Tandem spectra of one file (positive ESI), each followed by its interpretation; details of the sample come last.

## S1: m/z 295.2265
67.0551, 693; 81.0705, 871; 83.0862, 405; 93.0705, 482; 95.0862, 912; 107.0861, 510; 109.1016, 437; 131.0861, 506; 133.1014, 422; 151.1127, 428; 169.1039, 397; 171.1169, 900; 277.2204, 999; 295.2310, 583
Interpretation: Composition C18H31O3+; not identified further. tR 4.4 min.
Fragment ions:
67.0551: C5H7+
81.0705: C6H9+
83.0862: C6H11+
93.0705: C7H9+
95.0862: C7H11+
107.0861: C8H11+ (C10H20O3 lost)
109.1016: C8H13+ (C10H18O3 lost)
131.0861: C10H11+ (C8H20O3 lost)
133.1014: C10H13+ (C8H18O3 lost)
151.1127: C10H15O+ (C8H16O2 lost)
295.2310: C18H31O3+ precursor

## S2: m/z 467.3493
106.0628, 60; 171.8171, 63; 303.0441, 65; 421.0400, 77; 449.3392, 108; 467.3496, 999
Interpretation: Best ion formula, uncertain: C29H48NaO3+. This ion alone may not settle the call. tR 8.4 min.

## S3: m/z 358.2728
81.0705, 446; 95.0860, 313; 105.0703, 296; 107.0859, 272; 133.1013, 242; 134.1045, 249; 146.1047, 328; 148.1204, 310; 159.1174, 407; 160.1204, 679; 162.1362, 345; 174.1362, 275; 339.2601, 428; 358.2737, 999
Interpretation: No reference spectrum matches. No formula scored well. Small ions: 159.1174 C12H15+, 133.1013 C10H13+, 107.0859 C8H11+, 105.0703 C8H9+, 95.0860 C7H11+, 81.0705 C6H9+. tR 4.5 min.

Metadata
Sample origin: Rattus norvegicus
MS platform: Q Exactive
Strain: Sprague Dawley
Method: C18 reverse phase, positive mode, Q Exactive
Latitude and longitude as deposited: 42.06 N, 87.67 W
Material: feces
Sleep: ad libitum
Time: time point 3
Treatment: control diet
Extract: methanol-water methanol-water (1:1)
Dataset: ONR Primary - Stool and Plasma
Keywords: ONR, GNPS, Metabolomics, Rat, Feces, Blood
